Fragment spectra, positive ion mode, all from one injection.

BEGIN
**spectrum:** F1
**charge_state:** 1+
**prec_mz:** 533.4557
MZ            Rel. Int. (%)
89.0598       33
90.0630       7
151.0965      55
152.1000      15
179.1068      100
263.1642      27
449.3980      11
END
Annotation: Ion formula probably C34H61O4+. Retention time: 451 s.
Fragment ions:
- m/z 151.0965 C6H15O4+
- m/z 179.1068 C11H15O2+
- m/z 263.1642 C16H23O3+
- m/z 449.3980 C29H53O3+ (loss of C5H8O)

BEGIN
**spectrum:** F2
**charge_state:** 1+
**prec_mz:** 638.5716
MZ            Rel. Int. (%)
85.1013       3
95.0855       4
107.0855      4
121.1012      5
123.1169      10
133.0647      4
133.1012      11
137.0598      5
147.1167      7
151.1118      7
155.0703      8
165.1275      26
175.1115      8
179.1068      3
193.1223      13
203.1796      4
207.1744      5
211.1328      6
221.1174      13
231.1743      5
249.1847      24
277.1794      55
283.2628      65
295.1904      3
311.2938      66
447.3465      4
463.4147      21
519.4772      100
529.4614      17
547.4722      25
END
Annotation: C39H76NO5+; most likely C39H72O5 as [M+NH4]+. No structure assigned. A better scan would help confirm this. Retention time: 449 s.
Fragment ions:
- m/z 121.1012 C9H13+
- m/z 123.1169 C9H15+
- m/z 133.0647 C9H9O+
- m/z 133.1012 C10H13+
- m/z 137.0598 C8H9O2+
- m/z 147.1167 C11H15+
- m/z 151.1118 C10H15O+
- m/z 155.0703 C8H11O3+
- m/z 165.1275 C11H17O+
- m/z 175.1115 C12H15O+
- m/z 193.1223 C12H17O2+
- m/z 207.1744 C14H23O+
- m/z 211.1328 C12H19O3+
- m/z 221.1174 C13H17O3+
- m/z 231.1743 C16H23O+
- m/z 249.1847 C16H25O2+
- m/z 277.1794 C17H25O3+
- m/z 283.2628 C18H35O2+
- m/z 311.2938 C20H39O2+
- m/z 463.4147 C30H55O3+
- m/z 519.4772 C34H63O3+

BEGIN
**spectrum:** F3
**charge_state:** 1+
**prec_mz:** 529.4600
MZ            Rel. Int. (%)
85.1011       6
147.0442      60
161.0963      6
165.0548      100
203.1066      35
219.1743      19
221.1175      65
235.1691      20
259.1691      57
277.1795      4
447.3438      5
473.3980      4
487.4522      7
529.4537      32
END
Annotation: [M+H]+ of C35H60O3; a weak lead is CCCCCCCCCCCCCCCCCCOC(=O)C=Cc1cc(C(C)(C)C)c(O)c(C(C)(C)C)c1 or something close to it. Retention time: 436 s.
Fragment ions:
- m/z 85.1011 C6H13+
- m/z 147.0442 C9H7O2+
- m/z 161.0963 C11H13O+
- m/z 165.0548 C9H9O3+
- m/z 203.1066 C13H15O2+
- m/z 219.1743 C15H23O+
- m/z 221.1175 C13H17O3+
- m/z 235.1691 C15H23O2+
- m/z 259.1691 C17H23O2+
- m/z 487.4522 C33H59O2+ (loss of C2H2O)
Ranked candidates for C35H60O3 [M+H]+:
- CCCCCCCCCCCCCCCCCCOC(=O)C=Cc1cc(C(C)(C)C)c(O)c(C(C)(C)C)c1 (69%)
- other (31%)

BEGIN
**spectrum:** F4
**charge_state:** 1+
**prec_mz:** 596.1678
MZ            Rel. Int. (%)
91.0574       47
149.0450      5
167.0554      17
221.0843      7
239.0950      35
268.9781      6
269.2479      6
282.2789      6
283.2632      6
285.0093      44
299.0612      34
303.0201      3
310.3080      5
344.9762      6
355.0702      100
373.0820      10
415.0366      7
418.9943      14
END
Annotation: Reads as siloxane background ion. Retention time: 434 s.

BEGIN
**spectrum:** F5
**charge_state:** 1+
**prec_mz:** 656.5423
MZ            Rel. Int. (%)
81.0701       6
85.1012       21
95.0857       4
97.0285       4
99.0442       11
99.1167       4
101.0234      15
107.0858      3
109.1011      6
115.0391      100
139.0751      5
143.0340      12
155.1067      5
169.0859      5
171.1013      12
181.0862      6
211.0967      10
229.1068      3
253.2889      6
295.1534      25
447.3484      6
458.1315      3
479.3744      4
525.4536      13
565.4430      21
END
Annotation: Candidate ion formulas, none certain: C38H74NO7+ 0.16. By mass alone: 115.0391 C5H7O3+, 109.1011 C8H13+, 101.0234 C4H5O3+, 85.1012 C6H13+, 81.0701 C6H9+. Retention time: 453 s.

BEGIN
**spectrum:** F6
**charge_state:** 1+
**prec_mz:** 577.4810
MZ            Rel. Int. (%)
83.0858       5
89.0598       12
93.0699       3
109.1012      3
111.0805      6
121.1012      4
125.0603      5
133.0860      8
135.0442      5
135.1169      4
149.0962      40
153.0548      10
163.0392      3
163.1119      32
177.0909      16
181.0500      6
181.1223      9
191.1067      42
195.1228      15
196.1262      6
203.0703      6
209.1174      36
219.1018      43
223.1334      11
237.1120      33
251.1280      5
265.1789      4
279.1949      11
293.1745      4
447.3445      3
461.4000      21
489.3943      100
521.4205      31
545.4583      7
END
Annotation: Candidate ion formulas, none certain: C36H65O5+ 0.34; C31H65N2O7+ 0.09. Losses from the precursor: C4H8 to 521.4205. By mass alone: 89.0598 C4H9O2+, 83.0858 C6H11+. Retention time: 433 s.

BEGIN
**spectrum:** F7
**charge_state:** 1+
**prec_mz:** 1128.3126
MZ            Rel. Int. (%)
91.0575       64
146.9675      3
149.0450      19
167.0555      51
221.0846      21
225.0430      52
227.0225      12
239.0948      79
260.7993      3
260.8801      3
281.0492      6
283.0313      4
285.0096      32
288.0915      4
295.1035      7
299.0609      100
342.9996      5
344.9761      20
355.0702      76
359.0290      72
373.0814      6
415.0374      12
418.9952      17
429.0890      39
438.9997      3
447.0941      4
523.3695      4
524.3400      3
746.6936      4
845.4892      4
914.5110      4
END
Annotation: Reads as siloxane background ion. Retention time: 441 s.

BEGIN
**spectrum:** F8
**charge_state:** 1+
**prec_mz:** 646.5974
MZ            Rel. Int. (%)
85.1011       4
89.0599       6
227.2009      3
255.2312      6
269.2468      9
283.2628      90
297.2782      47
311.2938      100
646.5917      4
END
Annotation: Candidate ion formulas, none certain: C38H80NO6+ 0.64. Top candidate: [M+NH4]+ of C38H76O6. Assuming C38H80NO6+: fragment formulas: 311.2938 C20H39O2+, 297.2782 C19H37O2+, 283.2628 C18H35O2+, 269.2468 C17H33O2+, 255.2312 C16H31O2+. Retention time: 437 s.

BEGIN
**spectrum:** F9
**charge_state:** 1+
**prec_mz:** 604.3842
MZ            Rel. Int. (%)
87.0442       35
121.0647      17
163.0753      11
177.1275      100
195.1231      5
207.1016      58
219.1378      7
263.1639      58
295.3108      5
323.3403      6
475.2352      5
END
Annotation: Likely Cc1cc(CCC(=O)OCCOCCOCCOC(=O)CCc2cc(C)c(O)c(C(C)(C)C)c2)cc(C(C)(C)C)c1O (C34H50O8, [M+NH4]+). Likely class: Benzene and substituted derivatives. Retention time: 441 s.
Fragment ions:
- m/z 87.0442 C4H7O2+
- m/z 121.0647 C8H9O+
- m/z 163.0753 C10H11O2+
- m/z 177.1275 C12H17O+ from *Cc1cc(C)c(O)c(C(C)(C)C)c1
- m/z 195.1231 C8H19O5+
- m/z 207.1016 C12H15O3+
- m/z 219.1378 C14H19O2+ from *C(=O)CCc1cc(C)c(O)c(C(C)(C)C)c1
- m/z 263.1639 C16H23O3+ from *CCOC(=O)CCc1cc(C)c(O)c(C(C)(C)C)c1
- m/z 475.2352 C26H35O8+
Ranked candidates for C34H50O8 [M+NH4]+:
- Cc1cc(CCC(=O)OCCOCCOCCOC(=O)CCc2cc(C)c(O)c(C(C)(C)C)c2)cc(C(C)(C)C)c1O (84%)
- other (16%)

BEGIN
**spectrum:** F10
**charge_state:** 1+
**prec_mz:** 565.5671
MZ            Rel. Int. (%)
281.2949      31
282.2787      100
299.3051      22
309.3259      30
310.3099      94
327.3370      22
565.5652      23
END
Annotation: [M+H]+ of C36H72N2O2; probably N-[2-(hexadecanoylamino)ethyl]octadecanamide, CCCCCCCCCCCCCCCCCC(=O)NCCNC(=O)CCCCCCCCCCCCCCC or a near isomer. Likely class: Fatty Acyls. Retention time: 444 s.
Fragment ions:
- m/z 281.2949 C18H37N2+
- m/z 282.2787 C18H36NO+
- m/z 299.3051 C18H39N2O+
- m/z 309.3259 C20H41N2+
- m/z 310.3099 C20H40NO+
- m/z 327.3370 C20H43N2O+
- m/z 565.5652 precursor
Ranked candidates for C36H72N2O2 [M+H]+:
- N-[2-(hexadecanoylamino)ethyl]octadecanamide, CCCCCCCCCCCCCCCCCC(=O)NCCNC(=O)CCCCCCCCCCCCCCC (73%)
- other (27%)

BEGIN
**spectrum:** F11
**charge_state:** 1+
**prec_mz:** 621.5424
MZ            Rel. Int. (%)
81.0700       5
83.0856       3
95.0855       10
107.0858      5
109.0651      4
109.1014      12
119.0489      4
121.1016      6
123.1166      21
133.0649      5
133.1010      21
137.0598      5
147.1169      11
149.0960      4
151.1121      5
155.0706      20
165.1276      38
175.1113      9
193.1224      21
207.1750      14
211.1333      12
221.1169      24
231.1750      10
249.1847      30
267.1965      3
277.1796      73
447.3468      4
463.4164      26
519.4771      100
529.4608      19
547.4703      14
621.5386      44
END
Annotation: Ion formula probably C39H73O5+. Another ion of the same compound would help confirm this. Retention time: 454 s.
Fragment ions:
- m/z 81.0700 C6H9+
- m/z 95.0855 C7H11+
- m/z 107.0858 C8H11+
- m/z 109.0651 C7H9O+
- m/z 109.1014 C8H13+
- m/z 121.1016 C9H13+
- m/z 123.1166 C9H15+
- m/z 133.0649 C9H9O+
- m/z 133.1010 C10H13+
- m/z 137.0598 C8H9O2+
- m/z 147.1169 C11H15+
- m/z 151.1121 C10H15O+
- m/z 155.0706 C8H11O3+
- m/z 165.1276 C11H17O+
- m/z 175.1113 C12H15O+
- m/z 193.1224 C12H17O2+
- m/z 207.1750 C14H23O+
- m/z 211.1333 C12H19O3+
- m/z 221.1169 C13H17O3+
- m/z 231.1750 C16H23O+
- m/z 249.1847 C16H25O2+
- m/z 277.1796 C17H25O3+
- m/z 463.4164 C30H55O3+
- m/z 519.4771 C34H63O3+
- m/z 547.4703 C35H63O4+ (loss of C4H10O)
- m/z 621.5386 precursor

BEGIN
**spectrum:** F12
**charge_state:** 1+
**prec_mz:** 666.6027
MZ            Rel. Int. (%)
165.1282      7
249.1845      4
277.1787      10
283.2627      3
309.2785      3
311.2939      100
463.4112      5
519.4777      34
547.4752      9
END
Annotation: C41H80NO5+; most likely C41H76O5 as [M+NH4]+. No structure assigned. Retention time: 454 s.
Fragment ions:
- m/z 165.1282 C11H17O+
- m/z 249.1845 C16H25O2+
- m/z 277.1787 C17H25O3+
- m/z 311.2939 C20H39O2+
- m/z 463.4112 C30H55O3+
- m/z 519.4777 C34H63O3+

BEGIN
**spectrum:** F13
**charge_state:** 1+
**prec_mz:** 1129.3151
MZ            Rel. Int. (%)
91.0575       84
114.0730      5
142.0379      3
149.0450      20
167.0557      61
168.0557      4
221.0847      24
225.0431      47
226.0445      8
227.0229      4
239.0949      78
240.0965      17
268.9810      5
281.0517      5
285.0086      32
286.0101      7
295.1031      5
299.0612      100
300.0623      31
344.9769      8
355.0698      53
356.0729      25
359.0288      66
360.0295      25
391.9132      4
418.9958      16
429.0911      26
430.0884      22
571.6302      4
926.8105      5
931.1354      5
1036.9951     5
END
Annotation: Reads as siloxane background ion. Retention time: 447 s.

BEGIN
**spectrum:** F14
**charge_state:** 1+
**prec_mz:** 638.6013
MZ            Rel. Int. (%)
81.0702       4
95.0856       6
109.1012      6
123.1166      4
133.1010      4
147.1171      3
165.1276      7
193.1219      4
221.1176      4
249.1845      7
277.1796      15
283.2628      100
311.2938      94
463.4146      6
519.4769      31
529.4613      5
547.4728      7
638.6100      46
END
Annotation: By mass alone: 109.1012 C8H13+, 95.0856 C7H11+. Retention time: 446 s.

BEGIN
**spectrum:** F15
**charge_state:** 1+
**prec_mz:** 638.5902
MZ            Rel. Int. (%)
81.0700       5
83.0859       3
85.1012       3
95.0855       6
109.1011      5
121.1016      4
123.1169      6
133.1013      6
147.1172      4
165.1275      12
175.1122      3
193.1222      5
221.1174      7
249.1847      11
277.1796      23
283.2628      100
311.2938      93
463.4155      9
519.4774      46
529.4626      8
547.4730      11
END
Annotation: Ion formula probably C43H76NO2+. A better scan would help confirm this. Retention time: 446 s.
Fragment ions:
- m/z 81.0700 C6H9+
- m/z 95.0855 C7H11+
- m/z 109.1011 C8H13+
- m/z 123.1169 C9H15+
- m/z 133.1013 C10H13+
- m/z 147.1172 C11H15+
- m/z 165.1275 C11H17O+
- m/z 193.1222 C12H17O2+
- m/z 249.1847 C16H25O2+
- m/z 283.2628 C18H35O2+
- m/z 311.2938 C20H39O2+

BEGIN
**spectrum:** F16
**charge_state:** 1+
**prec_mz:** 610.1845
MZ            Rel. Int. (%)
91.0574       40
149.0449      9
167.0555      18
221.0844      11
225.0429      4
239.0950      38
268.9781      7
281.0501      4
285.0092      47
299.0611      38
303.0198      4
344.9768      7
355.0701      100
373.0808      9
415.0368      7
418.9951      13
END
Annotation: Reads as siloxane background ion. Retention time: 451 s.

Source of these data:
Mass spectrometer: Q-Exactive
Study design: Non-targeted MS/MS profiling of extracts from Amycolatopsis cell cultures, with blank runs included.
Run type: blank
Method: Q-Exactive LC-MS/MS
Study: Amycolatopsis Extracts
Tags: Amycolatopsis, LC-MS/MS, extracts
MassIVE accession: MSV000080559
